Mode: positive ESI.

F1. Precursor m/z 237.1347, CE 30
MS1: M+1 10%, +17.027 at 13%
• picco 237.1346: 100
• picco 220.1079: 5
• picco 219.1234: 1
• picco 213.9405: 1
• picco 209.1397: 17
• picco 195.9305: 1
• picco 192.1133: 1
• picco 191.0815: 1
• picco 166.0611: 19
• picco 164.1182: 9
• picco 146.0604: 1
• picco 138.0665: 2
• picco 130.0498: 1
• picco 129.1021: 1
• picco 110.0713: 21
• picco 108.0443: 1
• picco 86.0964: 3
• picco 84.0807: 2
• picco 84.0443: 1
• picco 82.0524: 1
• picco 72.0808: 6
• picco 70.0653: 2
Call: The ion is C11H17N4O2+. This scan alone may not settle the call. (p = 0.98). RT = 61 s.
Peaks:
  237.1346 C11H17N4O2+ precursor
  220.1079 C11H14N3O2+ (loss of NH3)
  209.1397 C10H17N4O+ (loss of CO)
  192.1133 C10H14N3O+ (loss of CH3NO)
  191.0815 C10H11N2O2+ (loss of CH6N2)
  166.0611 C7H8N3O2+ (loss of C4H9N)
  164.1182 C9H14N3+ (loss of C2H3NO2)
  138.0665 C6H8N3O+ (loss of C5H9NO)
  129.1021 C6H13N2O+ (loss of C5H4N2O)
  110.0713 C5H8N3+ (loss of C6H9NO2)
  86.0964 C5H12N+ (loss of C6H5N3O2)
  84.0807 C5H10N+ (loss of C6H7N3O2)
  72.0808 C4H10N+ (loss of C7H7N3O2)
  70.0653 C4H8N+ (loss of C7H9N3O2)

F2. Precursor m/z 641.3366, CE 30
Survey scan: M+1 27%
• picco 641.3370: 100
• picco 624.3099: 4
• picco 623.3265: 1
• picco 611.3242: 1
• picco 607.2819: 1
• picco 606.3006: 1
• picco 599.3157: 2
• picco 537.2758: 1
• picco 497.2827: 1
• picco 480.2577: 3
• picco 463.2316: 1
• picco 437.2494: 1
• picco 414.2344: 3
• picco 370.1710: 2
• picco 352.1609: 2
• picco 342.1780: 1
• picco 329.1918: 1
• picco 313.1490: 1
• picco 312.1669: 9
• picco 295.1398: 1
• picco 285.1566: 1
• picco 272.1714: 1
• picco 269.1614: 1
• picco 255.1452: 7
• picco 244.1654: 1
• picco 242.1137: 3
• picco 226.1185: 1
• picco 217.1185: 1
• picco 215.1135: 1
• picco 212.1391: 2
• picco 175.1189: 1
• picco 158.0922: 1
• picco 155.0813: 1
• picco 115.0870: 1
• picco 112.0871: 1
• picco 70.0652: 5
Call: Likely formula C26H44N10O9 ([M+H]+, ion C26H45N10O9+). (p = 0.90). RT = 68 s.
Peaks:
  641.3370 C26H45N10O9+ precursor
  624.3099 C26H42N9O9+ (loss of NH3)
  623.3265 C26H43N10O8+ (loss of H2O)
  611.3242 C25H43N10O8+ (loss of CH2O)
  606.3006 C26H40N9O8+ (loss of H2O + NH3)
  599.3157 C25H43N8O9+ (loss of CH2N2)
  497.2827 C21H37N8O6+ (loss of C5H8N2O3)
  414.2344 C18H32N5O6+
  329.1918 C12H29N2O8+
  313.1490 C12H25O9+
  312.1669 C13H22N5O4+
  295.1398 C13H19N4O4+
  272.1714 C11H22N5O3+
  269.1614 C12H21N4O3+
  255.1452 C11H19N4O3+
  244.1654 C11H22N3O3+
  242.1137 C10H16N3O4+
  226.1185 C10H16N3O3+
  217.1185 C9H17N2O4+
  215.1135 C8H15N4O3+
  212.1391 C10H18N3O2+
  175.1189 C6H15N4O2+
  158.0922 C6H12N3O2+
  155.0813 C7H11N2O2+
  115.0870 C5H11N2O+
  112.0871 C5H10N3+
  70.0652 C4H8N+

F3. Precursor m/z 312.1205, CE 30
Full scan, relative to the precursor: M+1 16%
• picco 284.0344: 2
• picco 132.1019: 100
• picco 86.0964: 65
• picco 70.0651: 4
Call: Fragments with one fitting formula: 132.1019 C6H14NO2+, 86.0964 C5H12N+. Formula candidates: C16H19NNaO4+ 0.16. RT = 73 s

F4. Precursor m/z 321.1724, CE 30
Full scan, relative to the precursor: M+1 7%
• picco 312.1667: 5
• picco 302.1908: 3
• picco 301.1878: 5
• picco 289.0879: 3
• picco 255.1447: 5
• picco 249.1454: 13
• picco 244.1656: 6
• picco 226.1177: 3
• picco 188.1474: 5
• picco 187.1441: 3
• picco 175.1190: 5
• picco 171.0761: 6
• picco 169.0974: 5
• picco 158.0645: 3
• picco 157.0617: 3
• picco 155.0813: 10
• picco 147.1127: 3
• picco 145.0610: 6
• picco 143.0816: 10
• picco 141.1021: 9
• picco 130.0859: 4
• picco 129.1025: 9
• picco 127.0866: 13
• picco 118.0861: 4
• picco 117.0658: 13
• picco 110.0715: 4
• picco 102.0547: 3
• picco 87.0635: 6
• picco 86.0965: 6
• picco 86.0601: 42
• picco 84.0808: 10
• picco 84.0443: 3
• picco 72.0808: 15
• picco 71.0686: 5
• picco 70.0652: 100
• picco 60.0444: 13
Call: Fragments with one fitting formula: 141.1021 C7H13N2O+, 129.1025 C6H13N2O+, 127.0866 C6H11N2O+, 117.0658 C4H9N2O2+, 86.0965 C5H12N+, 86.0601 C4H8NO+, 84.0808 C5H10N+, 72.0808 C4H10N+, 70.0652 C4H8N+, 60.0444 C2H6NO+. Formula candidates: C17H26N2O2P+ 0.31. RT = 76 s

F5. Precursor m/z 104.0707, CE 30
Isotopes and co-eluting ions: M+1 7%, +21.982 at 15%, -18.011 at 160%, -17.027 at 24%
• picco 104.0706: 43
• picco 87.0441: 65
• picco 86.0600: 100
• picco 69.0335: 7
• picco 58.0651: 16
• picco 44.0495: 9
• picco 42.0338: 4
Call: The ion is C4H10NO2+. This scan alone may not settle the call. (p = 0.98). RT = 88 s.
Peaks:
  104.0706 C4H10NO2+ precursor
  87.0441 C4H7O2+ (loss of NH3)
  86.0600 C4H8NO+ (loss of H2O)
  69.0335 C4H5O+ (loss of H2O + NH3)
  58.0651 C3H8N+ (loss of CH2O2)
  44.0495 C2H6N+ (loss of C2H4O2)
  42.0338 C2H4N+ (loss of C2H6O2)

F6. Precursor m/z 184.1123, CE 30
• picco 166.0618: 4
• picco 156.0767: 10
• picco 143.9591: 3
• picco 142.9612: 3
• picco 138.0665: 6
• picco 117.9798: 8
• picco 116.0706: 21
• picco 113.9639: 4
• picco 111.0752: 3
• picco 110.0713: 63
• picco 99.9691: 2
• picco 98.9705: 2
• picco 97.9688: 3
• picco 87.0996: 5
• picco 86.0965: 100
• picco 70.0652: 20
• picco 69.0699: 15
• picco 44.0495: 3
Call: Unknown. The spectrum may be mixed. RT = 98 s

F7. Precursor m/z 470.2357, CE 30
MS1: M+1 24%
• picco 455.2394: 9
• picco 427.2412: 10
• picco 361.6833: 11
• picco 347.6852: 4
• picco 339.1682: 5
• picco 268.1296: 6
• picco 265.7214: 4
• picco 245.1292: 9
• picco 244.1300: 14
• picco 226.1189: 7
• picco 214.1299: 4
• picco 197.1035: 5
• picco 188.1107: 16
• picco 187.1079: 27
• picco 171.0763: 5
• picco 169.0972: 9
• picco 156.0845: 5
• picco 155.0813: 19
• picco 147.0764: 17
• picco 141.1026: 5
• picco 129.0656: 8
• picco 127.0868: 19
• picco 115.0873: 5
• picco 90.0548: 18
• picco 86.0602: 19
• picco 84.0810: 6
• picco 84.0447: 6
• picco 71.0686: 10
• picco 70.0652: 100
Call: Fragments with one fitting formula: 169.0972 C8H13N2O2+, 155.0813 C7H11N2O2+, 147.0764 C5H11N2O3+, 141.1026 C7H13N2O+, 129.0656 C5H9N2O2+, 127.0868 C6H11N2O+, 90.0548 C3H8NO2+, 86.0602 C4H8NO+, 84.0810 C5H10N+, 84.0447 C4H6NO+, 70.0652 C4H8N+. RT = 132 s

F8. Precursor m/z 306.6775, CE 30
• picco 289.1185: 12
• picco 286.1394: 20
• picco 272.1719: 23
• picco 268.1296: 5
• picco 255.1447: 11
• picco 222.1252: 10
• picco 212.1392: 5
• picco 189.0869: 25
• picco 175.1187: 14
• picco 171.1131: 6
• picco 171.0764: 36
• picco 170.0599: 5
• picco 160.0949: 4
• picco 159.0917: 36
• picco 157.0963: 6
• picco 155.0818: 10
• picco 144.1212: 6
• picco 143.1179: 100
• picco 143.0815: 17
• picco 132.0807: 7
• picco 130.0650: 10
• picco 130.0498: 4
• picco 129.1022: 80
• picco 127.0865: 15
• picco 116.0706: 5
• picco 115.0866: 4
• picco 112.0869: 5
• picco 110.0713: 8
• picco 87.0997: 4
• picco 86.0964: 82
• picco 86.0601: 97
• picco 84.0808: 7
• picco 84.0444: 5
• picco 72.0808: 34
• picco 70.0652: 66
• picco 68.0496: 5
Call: Fragments with one fitting formula: 86.0964 C5H12N+, 86.0601 C4H8NO+, 84.0808 C5H10N+, 72.0808 C4H10N+, 70.0652 C4H8N+, 68.0496 C4H6N+. The spectrum may be mixed. RT = 177 s

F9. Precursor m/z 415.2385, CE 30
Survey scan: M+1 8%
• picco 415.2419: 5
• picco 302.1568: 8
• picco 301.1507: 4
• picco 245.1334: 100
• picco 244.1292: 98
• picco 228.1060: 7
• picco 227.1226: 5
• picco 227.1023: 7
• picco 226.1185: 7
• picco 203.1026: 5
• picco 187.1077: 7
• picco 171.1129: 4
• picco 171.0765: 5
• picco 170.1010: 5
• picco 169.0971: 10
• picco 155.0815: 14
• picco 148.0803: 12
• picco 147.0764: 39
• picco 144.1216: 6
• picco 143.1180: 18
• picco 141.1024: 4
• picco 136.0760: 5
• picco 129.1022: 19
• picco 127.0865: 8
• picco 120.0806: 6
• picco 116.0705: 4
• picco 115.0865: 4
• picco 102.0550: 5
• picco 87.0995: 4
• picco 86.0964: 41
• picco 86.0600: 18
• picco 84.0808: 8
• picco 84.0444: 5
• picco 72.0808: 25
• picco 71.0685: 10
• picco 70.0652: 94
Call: The ion is C18H32N5O6+. What was isolated is the M+1 isotope of that ion. (p = 0.96). RT = 186 s

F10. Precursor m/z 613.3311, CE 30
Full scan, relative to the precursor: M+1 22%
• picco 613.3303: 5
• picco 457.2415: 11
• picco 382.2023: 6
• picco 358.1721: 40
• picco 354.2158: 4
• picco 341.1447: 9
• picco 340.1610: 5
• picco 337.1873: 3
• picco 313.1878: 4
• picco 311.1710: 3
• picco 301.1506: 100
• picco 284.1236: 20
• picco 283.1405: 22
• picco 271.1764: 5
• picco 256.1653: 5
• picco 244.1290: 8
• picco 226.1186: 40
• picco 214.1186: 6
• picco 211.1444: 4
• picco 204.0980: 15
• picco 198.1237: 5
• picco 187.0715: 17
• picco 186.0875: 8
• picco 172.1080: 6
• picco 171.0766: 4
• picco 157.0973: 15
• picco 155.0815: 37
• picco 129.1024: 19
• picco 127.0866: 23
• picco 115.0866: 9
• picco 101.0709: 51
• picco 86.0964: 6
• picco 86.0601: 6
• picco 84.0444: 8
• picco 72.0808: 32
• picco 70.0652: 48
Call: Likely formula C26H44N8O9 ([M+H]+, ion C26H45N8O9+). (p = 0.79). RT = 188 s.
Peaks:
  613.3303 C26H45N8O9+ precursor
  358.1721 C14H24N5O6+
  341.1447 C14H21N4O6+
  301.1506 C12H21N4O5+
  284.1236 C12H18N3O5+
  271.1764 C12H23N4O3+
  256.1653 C12H22N3O3+
  244.1290 C10H18N3O4+
  226.1186 C10H16N3O3+
  214.1186 C9H16N3O3+
  211.1444 C11H19N2O2+
  204.0980 C7H14N3O4+
  198.1237 C9H16N3O2+
  187.0715 C7H11N2O4+
  186.0875 C7H12N3O3+
  172.1080 C7H14N3O2+
  171.0766 C7H11N2O3+
  157.0973 C7H13N2O2+
  155.0815 C7H11N2O2+
  129.1024 C6H13N2O+
  127.0866 C6H11N2O+
  115.0866 C5H11N2O+
  101.0709 C4H9N2O+
  86.0964 C5H12N+
  86.0601 C4H8NO+
  84.0444 C4H6NO+
  72.0808 C4H10N+
  70.0652 C4H8N+

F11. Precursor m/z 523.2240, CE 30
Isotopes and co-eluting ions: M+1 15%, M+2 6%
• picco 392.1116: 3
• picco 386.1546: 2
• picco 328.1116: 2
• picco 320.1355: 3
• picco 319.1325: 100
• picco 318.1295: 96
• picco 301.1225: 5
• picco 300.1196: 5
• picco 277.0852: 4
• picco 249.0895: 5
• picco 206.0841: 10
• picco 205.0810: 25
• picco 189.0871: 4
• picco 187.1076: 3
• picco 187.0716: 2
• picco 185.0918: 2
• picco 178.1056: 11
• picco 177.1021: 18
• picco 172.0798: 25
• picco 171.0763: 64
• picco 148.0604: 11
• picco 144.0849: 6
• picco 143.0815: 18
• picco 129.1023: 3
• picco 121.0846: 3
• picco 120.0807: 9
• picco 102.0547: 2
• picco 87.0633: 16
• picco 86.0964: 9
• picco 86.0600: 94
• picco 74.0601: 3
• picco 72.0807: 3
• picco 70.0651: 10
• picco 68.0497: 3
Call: Likely formula C23H31N5O9 ([M+H]+, ion C23H32N5O9+). What was isolated is the M+1 isotope of that ion. (p = 0.89). RT = 191 s

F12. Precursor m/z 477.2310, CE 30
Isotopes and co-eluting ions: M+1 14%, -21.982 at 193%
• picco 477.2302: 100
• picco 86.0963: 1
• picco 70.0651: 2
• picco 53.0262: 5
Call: Ion formula probably C21H34N4NaO7+. Another ion of the same compound would help confirm this. (p = 0.89). RT = 207 s.
Peaks:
  477.2302 C21H34N4NaO7+ precursor
  86.0963 C5H12N+
  70.0651 C4H8N+

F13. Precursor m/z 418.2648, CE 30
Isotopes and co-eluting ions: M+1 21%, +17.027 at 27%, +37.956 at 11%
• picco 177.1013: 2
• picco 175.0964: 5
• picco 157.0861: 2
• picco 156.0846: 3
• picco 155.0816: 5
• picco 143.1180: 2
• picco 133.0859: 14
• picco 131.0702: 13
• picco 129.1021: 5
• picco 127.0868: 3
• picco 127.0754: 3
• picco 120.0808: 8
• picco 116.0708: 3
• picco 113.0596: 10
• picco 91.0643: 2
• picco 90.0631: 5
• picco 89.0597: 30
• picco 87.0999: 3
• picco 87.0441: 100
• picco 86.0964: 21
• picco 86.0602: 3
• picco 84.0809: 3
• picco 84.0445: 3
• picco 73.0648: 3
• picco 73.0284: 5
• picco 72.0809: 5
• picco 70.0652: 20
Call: Fragments with one fitting formula: 133.0859 C6H13O3+, 131.0702 C6H11O3+, 120.0808 C8H10N+, 113.0596 C6H9O2+, 89.0597 C4H9O2+, 87.0441 C4H7O2+, 86.0964 C5H12N+, 70.0652 C4H8N+. RT = 209 s

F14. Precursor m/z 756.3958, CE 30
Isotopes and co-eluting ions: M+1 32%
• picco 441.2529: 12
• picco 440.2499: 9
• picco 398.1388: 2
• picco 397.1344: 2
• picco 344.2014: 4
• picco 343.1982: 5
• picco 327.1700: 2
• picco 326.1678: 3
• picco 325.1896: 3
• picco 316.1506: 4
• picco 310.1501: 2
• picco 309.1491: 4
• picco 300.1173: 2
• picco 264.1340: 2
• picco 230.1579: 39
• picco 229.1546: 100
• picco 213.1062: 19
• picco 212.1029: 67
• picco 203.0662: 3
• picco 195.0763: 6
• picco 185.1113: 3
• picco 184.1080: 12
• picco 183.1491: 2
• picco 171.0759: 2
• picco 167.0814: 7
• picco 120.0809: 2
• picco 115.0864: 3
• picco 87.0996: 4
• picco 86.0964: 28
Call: Likely formula C33H54N8O12 ([M+H]+, ion C33H55N8O12+). What was isolated is the M+1 isotope of that ion. (p = 0.89). RT = 213 s

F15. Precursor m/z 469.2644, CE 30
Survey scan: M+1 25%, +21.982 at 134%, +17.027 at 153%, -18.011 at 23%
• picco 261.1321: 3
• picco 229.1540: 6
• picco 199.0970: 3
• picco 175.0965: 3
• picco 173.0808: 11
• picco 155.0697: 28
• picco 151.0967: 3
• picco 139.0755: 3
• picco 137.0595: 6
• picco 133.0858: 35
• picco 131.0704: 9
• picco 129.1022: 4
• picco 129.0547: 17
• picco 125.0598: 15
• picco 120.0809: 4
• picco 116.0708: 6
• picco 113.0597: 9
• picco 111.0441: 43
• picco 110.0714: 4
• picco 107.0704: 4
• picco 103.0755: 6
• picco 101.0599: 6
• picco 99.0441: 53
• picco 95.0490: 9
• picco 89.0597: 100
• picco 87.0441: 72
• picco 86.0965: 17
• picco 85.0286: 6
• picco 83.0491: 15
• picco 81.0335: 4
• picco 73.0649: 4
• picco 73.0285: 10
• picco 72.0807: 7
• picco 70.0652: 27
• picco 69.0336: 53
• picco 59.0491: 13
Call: Fragments with one fitting formula: 173.0808 C8H13O4+, 133.0858 C6H13O3+, 131.0704 C6H11O3+, 129.0547 C6H9O3+, 125.0598 C7H9O2+, 116.0708 C5H10NO2+, 113.0597 C6H9O2+, 111.0441 C6H7O2+, 103.0755 C5H11O2+, 101.0599 C5H9O2+, 99.0441 C5H7O2+, 95.0490 C6H7O+, 89.0597 C4H9O2+, 87.0441 C4H7O2+, 86.0965 C5H12N+, 85.0286 C4H5O2+, 83.0491 C5H7O+, 73.0285 C3H5O2+, 72.0807 C4H10N+, 70.0652 C4H8N+, 69.0336 C4H5O+, 59.0491 C3H7O+. RT = 215 s

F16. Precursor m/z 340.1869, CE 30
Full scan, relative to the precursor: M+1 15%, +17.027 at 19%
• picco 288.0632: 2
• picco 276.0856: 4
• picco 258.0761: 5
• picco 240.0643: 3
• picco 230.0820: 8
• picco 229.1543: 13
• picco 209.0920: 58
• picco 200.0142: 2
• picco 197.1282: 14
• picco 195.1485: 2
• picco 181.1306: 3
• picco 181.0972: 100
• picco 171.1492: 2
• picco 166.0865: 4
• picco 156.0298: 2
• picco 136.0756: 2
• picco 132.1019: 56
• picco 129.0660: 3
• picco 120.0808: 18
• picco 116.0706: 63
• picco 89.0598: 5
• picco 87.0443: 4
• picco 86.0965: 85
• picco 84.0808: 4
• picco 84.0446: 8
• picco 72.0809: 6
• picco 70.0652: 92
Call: Tentatively CCC(C)C(NC(=O)C1CCC(=O)N1)C(=O)N1CCCC1C(=O)O or a related isomer (C16H25N3O5, [M+H]+). (p = 0.50). RT = 218 s.
Chance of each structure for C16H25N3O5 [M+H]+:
  CCC(C)C(NC(=O)C1CCC(=O)N1)C(=O)N1CCCC1C(=O)O 0.06
  CC(C)CC(NC(=O)C1CCCN1C(=O)C1CCC(=O)N1)C(=O)O (in silico) 0.03
  CCC(C)C(NC(=O)C1CCCN1C(=O)C1CCC(=O)N1)C(=O)O (in silico) 0.03
  none of these 0.88
Peaks:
  230.0820 C13H12NO3+ (loss of C3H14N2O2)
  229.1543 C11H21N2O3+ (loss of C5H5NO2)
  209.0920 C10H13N2O3+ (loss of C6H13NO2)
  197.1282 C10H17N2O2+ (loss of C6H9NO3)
  181.0972 C9H13N2O2+ (loss of C7H13NO3)
  166.0865 C9H12NO2+ (loss of C7H14N2O3)
  132.1019 C6H14NO2+
  120.0808 C8H10N+
  116.0706 C5H10NO2+
  89.0598 C4H9O2+
  87.0443 C4H7O2+
  86.0965 C5H12N+
  84.0446 C4H6NO+
  72.0809 C4H10N+
  70.0652 C4H8N+

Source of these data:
Sample origin: Lacticaseibacillus casei
Mass spectrometer: Thermo Orbitrap Exploris 120
Material: bacterial cells
Time: 2 hours
Method: positive ion mode, reversed phase
Dose: 1.5 mM
Treatment: hydrogen peroxide oxidative stress
Medium: MRS
Genotype: wild type
Data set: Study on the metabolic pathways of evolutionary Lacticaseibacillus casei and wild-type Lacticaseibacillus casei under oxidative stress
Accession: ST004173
